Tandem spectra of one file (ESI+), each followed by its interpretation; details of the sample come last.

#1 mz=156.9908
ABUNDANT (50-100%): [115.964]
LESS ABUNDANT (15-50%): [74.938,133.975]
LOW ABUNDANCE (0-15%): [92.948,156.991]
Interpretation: Reads as inorganic or metal-containing ion. Retention time: 838 s.

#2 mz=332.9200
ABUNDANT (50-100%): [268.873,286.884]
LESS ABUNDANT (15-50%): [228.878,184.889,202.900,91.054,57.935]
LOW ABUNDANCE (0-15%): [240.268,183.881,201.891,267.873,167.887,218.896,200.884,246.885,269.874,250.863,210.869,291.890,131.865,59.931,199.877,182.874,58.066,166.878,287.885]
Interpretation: Reads as inorganic or metal-containing ion. Retention time: 839 s.

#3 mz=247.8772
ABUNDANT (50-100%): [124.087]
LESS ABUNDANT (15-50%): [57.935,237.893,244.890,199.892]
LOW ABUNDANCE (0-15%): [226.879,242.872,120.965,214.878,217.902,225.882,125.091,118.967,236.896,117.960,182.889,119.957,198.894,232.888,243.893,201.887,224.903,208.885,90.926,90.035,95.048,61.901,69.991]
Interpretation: Reads as inorganic or metal-containing ion. Retention time: 839 s.

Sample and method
MS platform: Q Exactive
Sample metadata: run type: blank
Data set: ABX 3D Mouse Plates 22-28
Repository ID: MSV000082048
